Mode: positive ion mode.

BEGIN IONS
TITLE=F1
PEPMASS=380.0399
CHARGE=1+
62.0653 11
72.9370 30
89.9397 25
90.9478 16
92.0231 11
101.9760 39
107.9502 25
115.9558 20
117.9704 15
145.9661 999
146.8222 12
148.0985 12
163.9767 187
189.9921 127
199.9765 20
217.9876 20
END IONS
Likely inorganic or metal-containing ion. It comes off at 73 s.

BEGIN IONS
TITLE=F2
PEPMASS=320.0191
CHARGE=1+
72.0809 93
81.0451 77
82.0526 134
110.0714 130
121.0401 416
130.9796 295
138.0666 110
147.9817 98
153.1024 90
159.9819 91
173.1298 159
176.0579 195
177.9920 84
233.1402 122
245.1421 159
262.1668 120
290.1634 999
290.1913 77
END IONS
Fragments with one fitting formula: 110.0714 C5H8N3+, 81.0451 C4H5N2+, 72.0809 C4H10N+. No formula scored well. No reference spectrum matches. It comes off at 74 s.

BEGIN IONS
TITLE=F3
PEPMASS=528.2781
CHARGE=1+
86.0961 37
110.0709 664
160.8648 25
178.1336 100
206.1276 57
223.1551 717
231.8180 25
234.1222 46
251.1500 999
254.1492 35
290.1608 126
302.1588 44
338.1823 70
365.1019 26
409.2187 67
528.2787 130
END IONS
Ion formula probably C22H38N7O8+. It comes off at 80 s.
Peaks:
  m/z 528.2787 precursor
  m/z 409.2187 C18H29N6O5+
  m/z 338.1823 C15H24N5O4+
  m/z 302.1588 C14H24NO6+
  m/z 290.1608 C14H20N5O2+
  m/z 251.1500 C12H19N4O2+
  m/z 223.1551 C11H19N4O+
  m/z 206.1276 C11H16N3O+
  m/z 178.1336 C10H16N3+
  m/z 110.0709 C5H8N3+

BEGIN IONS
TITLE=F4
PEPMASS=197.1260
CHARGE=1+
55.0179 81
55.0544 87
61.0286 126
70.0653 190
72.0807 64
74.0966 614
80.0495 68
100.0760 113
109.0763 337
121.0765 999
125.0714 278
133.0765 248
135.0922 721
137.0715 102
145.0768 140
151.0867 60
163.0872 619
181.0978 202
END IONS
Ion formula C8H18N2NaO2+; adduct and structure open. This ion alone may not settle the call. It comes off at 99 s.

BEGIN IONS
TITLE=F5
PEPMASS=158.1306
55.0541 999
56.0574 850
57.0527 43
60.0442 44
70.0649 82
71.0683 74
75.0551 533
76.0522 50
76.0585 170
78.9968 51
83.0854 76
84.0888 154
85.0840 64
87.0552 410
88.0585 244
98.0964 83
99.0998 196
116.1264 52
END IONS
Fragments with one fitting formula: 98.0964 C6H12N+, 87.0552 C3H7N2O+, 83.0854 C6H11+, 55.0541 C4H7+. No formula scored well. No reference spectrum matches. It comes off at 100 s.

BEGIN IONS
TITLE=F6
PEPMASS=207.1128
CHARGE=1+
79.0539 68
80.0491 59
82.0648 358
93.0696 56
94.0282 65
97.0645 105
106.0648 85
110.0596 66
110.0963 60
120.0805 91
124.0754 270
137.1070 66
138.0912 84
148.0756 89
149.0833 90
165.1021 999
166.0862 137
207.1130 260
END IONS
Likely formula C11H14N2O2 ([M+H]+, ion C11H15N2O2+). It comes off at 101 s.
Peaks:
  m/z 207.1130 precursor
  m/z 166.0862 C9H12NO2+ (C2H3N lost)
  m/z 165.1021 C9H13N2O+ (C2H2O lost)
  m/z 148.0756 C9H10NO+ (C2H5NO lost)
  m/z 138.0912 C8H12NO+ (C3H3NO lost)
  m/z 137.1070 C8H13N2+ (C3H2O2 lost)
  m/z 124.0754 C7H10NO+ (C4H5NO lost)
  m/z 120.0805 C8H10N+ (C3H5NO2 lost)
  m/z 110.0963 C7H12N+ (C4H3NO2 lost)
  m/z 110.0596 C6H8NO+ (C5H7NO lost)
  m/z 106.0648 C7H8N+
  m/z 97.0645 C6H9O+
  m/z 94.0282 C5H4NO+
  m/z 93.0696 C7H9+
  m/z 82.0648 C5H8N+
  m/z 80.0491 C5H6N+
  m/z 79.0539 C6H7+

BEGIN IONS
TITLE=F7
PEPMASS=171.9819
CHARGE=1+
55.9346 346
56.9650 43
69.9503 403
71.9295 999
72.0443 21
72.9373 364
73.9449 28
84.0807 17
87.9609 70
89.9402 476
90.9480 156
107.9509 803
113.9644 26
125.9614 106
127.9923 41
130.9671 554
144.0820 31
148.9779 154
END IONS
Likely inorganic or metal-containing ion. It comes off at 107 s.

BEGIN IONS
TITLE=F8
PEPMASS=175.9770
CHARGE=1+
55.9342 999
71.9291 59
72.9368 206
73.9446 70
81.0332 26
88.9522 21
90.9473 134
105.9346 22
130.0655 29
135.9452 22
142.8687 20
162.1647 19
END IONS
Likely inorganic or metal-containing ion. It comes off at 108 s.

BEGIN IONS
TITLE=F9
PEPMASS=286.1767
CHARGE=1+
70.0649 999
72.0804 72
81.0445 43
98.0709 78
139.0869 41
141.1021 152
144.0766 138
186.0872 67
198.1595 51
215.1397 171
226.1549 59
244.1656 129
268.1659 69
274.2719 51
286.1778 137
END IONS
Tentatively Ala-Pro-Val, CC(N)C(=O)N1CCCC1C(=O)NC(C(=O)O)C(C)C or a related isomer (C13H23N3O4, [M+H]+). It comes off at 110 s.
Peaks:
  m/z 286.1778 precursor
  m/z 268.1659 C13H22N3O3+ (H2O lost)
  m/z 244.1656 C11H22N3O3+ (C2H2O lost)
  m/z 226.1549 C11H20N3O2+ (C2H4O2 lost)
  m/z 198.1595 C10H20N3O+ (C3H4O3 lost)
  m/z 186.0872 C7H12N3O3+
  m/z 144.0766 C5H10N3O2+
  m/z 141.1021 C7H13N2O+
  m/z 139.0869 C7H11N2O+
  m/z 98.0709 C4H8N3+
  m/z 81.0445 C4H5N2+
  m/z 72.0804 C4H10N+
  m/z 70.0649 C4H8N+
Chance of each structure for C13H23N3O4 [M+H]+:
  61% Ala-Pro-Val, CC(N)C(=O)N1CCCC1C(=O)NC(C(=O)O)C(C)C
  39% something else

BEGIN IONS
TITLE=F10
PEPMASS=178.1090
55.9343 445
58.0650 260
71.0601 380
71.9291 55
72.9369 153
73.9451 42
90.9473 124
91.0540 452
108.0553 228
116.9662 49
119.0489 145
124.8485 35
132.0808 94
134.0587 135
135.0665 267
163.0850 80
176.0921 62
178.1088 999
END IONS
Ion formula probably C8H12N5+. It comes off at 113 s.
Peaks:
  m/z 178.1088 precursor
  m/z 163.0850 C7H9N5+•
  m/z 135.0665 C6H7N4+ (C2H5N lost)
  m/z 134.0587 C6H6N4+•
  m/z 108.0553 C5H6N3+ (C3H6N2 lost)
  m/z 71.0601 C3H7N2+
  m/z 58.0650 C3H8N+

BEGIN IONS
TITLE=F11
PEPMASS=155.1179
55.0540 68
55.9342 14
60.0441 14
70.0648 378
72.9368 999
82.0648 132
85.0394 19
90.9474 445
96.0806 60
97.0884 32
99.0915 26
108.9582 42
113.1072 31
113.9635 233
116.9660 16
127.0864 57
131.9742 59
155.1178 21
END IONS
Ion formula probably C8H15N2O+. Much of the strong signal is not assigned to this ion. It comes off at 115 s.

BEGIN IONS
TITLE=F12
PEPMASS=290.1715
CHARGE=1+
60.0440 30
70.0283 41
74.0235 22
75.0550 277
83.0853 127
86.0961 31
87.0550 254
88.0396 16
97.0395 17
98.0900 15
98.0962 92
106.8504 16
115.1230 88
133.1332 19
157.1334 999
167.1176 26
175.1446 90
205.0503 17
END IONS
Ion formula probably C12H24N3O5+. It comes off at 117 s.
Peaks:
  m/z 175.1446 C8H19N2O2+
  m/z 157.1334 C8H17N2O+
  m/z 115.1230 C6H15N2+
  m/z 98.0962 C6H12N+
  m/z 87.0550 C3H7N2O+
  m/z 83.0853 C6H11+
  m/z 75.0550 C2H7N2O+
  m/z 70.0283 C3H4NO+

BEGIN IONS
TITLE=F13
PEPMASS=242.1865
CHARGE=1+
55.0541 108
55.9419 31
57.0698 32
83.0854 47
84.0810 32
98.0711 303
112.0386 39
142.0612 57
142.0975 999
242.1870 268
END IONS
Ion formula probably C12H24N3O2+. It comes off at 117 s.
Peaks:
  m/z 242.1870 precursor
  m/z 142.0975 C6H12N3O+
  m/z 142.0612 C5H8N3O2+
  m/z 98.0711 C4H8N3+
  m/z 83.0854 C6H11+
  m/z 55.0541 C4H7+

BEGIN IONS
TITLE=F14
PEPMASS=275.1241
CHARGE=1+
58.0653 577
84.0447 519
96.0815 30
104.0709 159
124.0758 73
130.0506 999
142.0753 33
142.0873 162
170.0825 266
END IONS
Likely formula C11H18N2O6 ([M+H]+, ion C11H19N2O6+). This scan alone may not settle the call. It comes off at 119 s.
Peaks:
  m/z 130.0506 C5H8NO3+
  m/z 124.0758 C7H10NO+
  m/z 104.0709 C4H10NO2+
  m/z 84.0447 C4H6NO+
  m/z 58.0653 C3H8N+

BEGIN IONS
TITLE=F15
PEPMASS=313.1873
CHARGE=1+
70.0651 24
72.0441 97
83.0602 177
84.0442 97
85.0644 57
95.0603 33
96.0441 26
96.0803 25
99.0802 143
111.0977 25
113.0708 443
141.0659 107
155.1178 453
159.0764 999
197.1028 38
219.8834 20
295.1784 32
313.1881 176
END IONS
Likely formula C14H24N4O4 ([M+H]+, ion C14H25N4O4+). Class: Carboxylic acids and derivatives. It comes off at 120 s.
Peaks:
  m/z 313.1881 precursor
  m/z 159.0764 C6H11N2O3+
  m/z 155.1178 C8H15N2O+
  m/z 141.0659 C6H9N2O2+
  m/z 113.0708 C5H9N2O+
  m/z 99.0802 C6H11O+
  m/z 84.0442 C4H6NO+
  m/z 83.0602 C4H7N2+
  m/z 72.0441 C3H6NO+

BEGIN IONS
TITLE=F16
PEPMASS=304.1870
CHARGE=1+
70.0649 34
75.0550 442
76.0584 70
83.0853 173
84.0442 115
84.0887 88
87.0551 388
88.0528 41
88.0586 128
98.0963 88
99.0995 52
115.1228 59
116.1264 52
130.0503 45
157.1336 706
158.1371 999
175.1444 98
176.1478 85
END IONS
Likely formula C13H25N3O5 ([M+H]+, ion C13H26N3O5+). This scan alone may not settle the call. It comes off at 120 s.
Peaks:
  m/z 175.1444 C8H19N2O2+
  m/z 157.1336 C8H17N2O+
  m/z 130.0503 C5H8NO3+
  m/z 115.1228 C6H15N2+
  m/z 98.0963 C6H12N+
  m/z 87.0551 C3H7N2O+
  m/z 84.0442 C4H6NO+
  m/z 83.0853 C6H11+
  m/z 75.0550 C2H7N2O+
Chance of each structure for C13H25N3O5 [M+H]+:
  9% Ala-Leu-Thr, CC(C)CC(NC(=O)C(C)N)C(=O)NC(C(=O)O)C(C)O
  6% Ala-Ile-Thr, CCC(C)C(NC(=O)C(C)N)C(=O)NC(C(=O)O)C(C)O
  4% Ile-Ala-Thr, CCC(C)C(N)C(=O)NC(C)C(=O)NC(C(=O)O)C(C)O
  4% Leu-Thr-Ala, CC(C)CC(N)C(=O)NC(C(=O)NC(C)C(=O)O)C(C)O
  77% something else

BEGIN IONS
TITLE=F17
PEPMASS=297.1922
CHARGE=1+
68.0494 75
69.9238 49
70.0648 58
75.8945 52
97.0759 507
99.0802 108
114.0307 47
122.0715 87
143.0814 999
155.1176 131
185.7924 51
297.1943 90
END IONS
Likely formula C14H24N4O3 ([M+H]+, ion C14H25N4O3+). It comes off at 121 s.
Peaks:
  m/z 297.1943 precursor
  m/z 155.1176 C8H15N2O+
  m/z 143.0814 C6H11N2O2+
  m/z 122.0715 C6H8N3+
  m/z 97.0759 C5H9N2+
  m/z 70.0648 C4H8N+
  m/z 68.0494 C4H6N+

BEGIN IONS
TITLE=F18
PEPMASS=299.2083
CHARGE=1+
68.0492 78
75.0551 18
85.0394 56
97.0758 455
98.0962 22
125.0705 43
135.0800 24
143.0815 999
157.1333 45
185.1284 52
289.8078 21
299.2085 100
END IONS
Formula candidates: C14H27N4O3+ (96% of fragment height). If right, neutral C14H26N4O3, [M+H]+. Under C14H27N4O3+: fragment formulas: 185.1284 C9H17N2O2+, 157.1333 C8H17N2O+, 143.0815 C6H11N2O2+, 125.0705 C6H9N2O+, 97.0758 C5H9N2+, 85.0394 C3H5N2O+, 68.0492 C4H6N+. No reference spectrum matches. It comes off at 126 s.

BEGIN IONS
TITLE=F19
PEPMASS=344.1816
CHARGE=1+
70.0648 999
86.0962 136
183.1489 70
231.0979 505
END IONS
Tentatively Ile-Pro-Asp, CCC(C)C(N)C(=O)N1CCCC1C(=O)NC(CC(=O)O)C(=O)O or a related isomer (C15H25N3O6, [M+H]+). It comes off at 130 s.
Peaks:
  m/z 231.0979 C9H15N2O5+
  m/z 183.1489 C10H19N2O+
  m/z 86.0962 C5H12N+
  m/z 70.0648 C4H8N+
Chance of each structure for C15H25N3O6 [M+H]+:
  28% Leu-Pro-Asp, CC(C)CC(N)C(=O)N1CCCC1C(=O)NC(CC(=O)O)C(=O)O
  9% Ile-Pro-Asp, CCC(C)C(N)C(=O)N1CCCC1C(=O)NC(CC(=O)O)C(=O)O
  63% something else

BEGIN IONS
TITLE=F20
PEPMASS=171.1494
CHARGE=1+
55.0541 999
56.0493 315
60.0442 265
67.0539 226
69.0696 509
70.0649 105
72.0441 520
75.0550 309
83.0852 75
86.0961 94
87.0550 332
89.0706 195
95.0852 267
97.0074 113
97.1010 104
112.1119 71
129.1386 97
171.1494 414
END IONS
Likely formula C9H18N2O ([M+H]+, ion C9H19N2O+). It comes off at 131 s.
Peaks:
  m/z 171.1494 precursor
  m/z 129.1386 C7H17N2+ (C2H2O lost)
  m/z 112.1119 C7H14N+ (C2H5NO lost)
  m/z 97.1010 C7H13+ (C2H6N2O lost)
  m/z 95.0852 C7H11+ (C2H8N2O lost)
  m/z 89.0706 C3H9N2O+ (C6H10 lost)
  m/z 87.0550 C3H7N2O+ (C6H12 lost)
  m/z 86.0961 C5H12N+ (C4H7NO lost)
  m/z 83.0852 C6H11+ (C3H8N2O lost)
  m/z 75.0550 C2H7N2O+ (C7H12 lost)
  m/z 72.0441 C3H6NO+ (C6H13N lost)
  m/z 70.0649 C4H8N+
  m/z 69.0696 C5H9+
  m/z 67.0539 C5H7+
  m/z 60.0442 C2H6NO+
  m/z 56.0493 C3H6N+
  m/z 55.0541 C4H7+

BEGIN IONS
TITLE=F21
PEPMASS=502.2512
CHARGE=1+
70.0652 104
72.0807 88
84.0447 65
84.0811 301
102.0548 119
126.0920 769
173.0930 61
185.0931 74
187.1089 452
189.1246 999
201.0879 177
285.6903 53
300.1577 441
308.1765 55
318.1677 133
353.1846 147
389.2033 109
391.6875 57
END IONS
Ion formula C21H36N5O9+; adduct and structure open. This scan alone may not settle the call. It comes off at 131 s.

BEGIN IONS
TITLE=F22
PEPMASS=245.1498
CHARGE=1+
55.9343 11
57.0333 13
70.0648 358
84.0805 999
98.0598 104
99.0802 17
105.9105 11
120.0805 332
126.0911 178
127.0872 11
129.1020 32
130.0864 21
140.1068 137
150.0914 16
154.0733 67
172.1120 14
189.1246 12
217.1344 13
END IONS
Likely formula C11H20N2O4 ([M+H]+, ion C11H21N2O4+). Class: Carboxylic acids and derivatives. It comes off at 134 s.
Peaks:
  m/z 140.1068 C8H14NO+
  m/z 126.0911 C7H12NO+
  m/z 120.0805 C8H10N+
  m/z 98.0598 C5H8NO+
  m/z 84.0805 C5H10N+
  m/z 70.0648 C4H8N+
Chance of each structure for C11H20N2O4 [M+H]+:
  12% 2-acetamido-6-(propanoylamino)hexanoic acid, CCC(=O)NCCCCC(NC(C)=O)C(=O)O (in silico)
  11% CCC(=O)NC(CCCCNC(C)=O)C(=O)O (in silico)
  77% something else

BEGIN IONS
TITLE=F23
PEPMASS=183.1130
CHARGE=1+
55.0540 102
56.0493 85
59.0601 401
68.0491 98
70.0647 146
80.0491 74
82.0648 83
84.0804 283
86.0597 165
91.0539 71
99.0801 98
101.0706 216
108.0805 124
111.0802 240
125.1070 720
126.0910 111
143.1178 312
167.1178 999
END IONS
Likely formula C9H14N2O2 ([M+H]+, ion C9H15N2O2+). It comes off at 136 s.
Peaks:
  m/z 126.0910 C7H12NO+ (C2H3NO lost)
  m/z 125.1070 C7H13N2+ (C2H2O2 lost)
  m/z 111.0802 C7H11O+ (C2H4N2O lost)
  m/z 108.0805 C7H10N+ (C2H5NO2 lost)
  m/z 101.0706 C4H9N2O+ (C5H6O lost)
  m/z 99.0801 C6H11O+ (C3H4N2O lost)
  m/z 91.0539 C7H7+ (C2H8N2O2 lost)
  m/z 86.0597 C4H8NO+ (C5H7NO lost)
  m/z 84.0804 C5H10N+ (C4H5NO2 lost)
  m/z 82.0648 C5H8N+
  m/z 80.0491 C5H6N+
  m/z 70.0647 C4H8N+
  m/z 68.0491 C4H6N+
  m/z 59.0601 C2H7N2+
  m/z 56.0493 C3H6N+
  m/z 55.0540 C4H7+

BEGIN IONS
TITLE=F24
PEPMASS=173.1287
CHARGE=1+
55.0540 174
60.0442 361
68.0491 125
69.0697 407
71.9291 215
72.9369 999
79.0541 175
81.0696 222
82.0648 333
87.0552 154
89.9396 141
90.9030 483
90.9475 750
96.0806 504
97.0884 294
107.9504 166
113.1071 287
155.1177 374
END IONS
Ion formula probably C8H17N2O2+. It comes off at 140 s.
Peaks:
  m/z 155.1177 C8H15N2O+ (H2O lost)
  m/z 113.1071 C6H13N2+ (C2H4O2 lost)
  m/z 96.0806 C6H10N+ (C2H7NO2 lost)
  m/z 87.0552 C3H7N2O+ (C5H10O lost)
  m/z 82.0648 C5H8N+ (C3H9NO2 lost)
  m/z 81.0696 C6H9+ (C2H8N2O2 lost)
  m/z 79.0541 C6H7+ (C2H10N2O2 lost)
  m/z 69.0697 C5H9+
  m/z 68.0491 C4H6N+
  m/z 60.0442 C2H6NO+
  m/z 55.0540 C4H7+

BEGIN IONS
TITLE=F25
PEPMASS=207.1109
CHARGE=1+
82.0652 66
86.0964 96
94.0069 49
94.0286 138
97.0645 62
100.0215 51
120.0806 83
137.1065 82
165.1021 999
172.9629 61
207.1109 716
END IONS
Likely formula C9H16N2O2 ([M+Na]+, ion C9H16N2NaO2+). This ion alone may not settle the call. It comes off at 140 s.
Peaks:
  m/z 207.1109 precursor
  m/z 165.1021 C9H13N2O+ (H3NaO lost)
  m/z 137.1065 C8H13N2+ (CH3NaO2 lost)
  m/z 120.0806 C8H10N+ (CH6NNaO2 lost)
  m/z 97.0645 C6H9O+
  m/z 94.0286 C5H4NO+
  m/z 86.0964 C5H12N+
  m/z 82.0652 C5H8N+

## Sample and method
Source: Amycolatopsis japonicum
Mass spectrometer: Orbitrap ID-X
Preparation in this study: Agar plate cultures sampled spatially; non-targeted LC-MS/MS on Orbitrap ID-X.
Genotype: EDDS gene deletion mutant
Setting: agar plate
Title: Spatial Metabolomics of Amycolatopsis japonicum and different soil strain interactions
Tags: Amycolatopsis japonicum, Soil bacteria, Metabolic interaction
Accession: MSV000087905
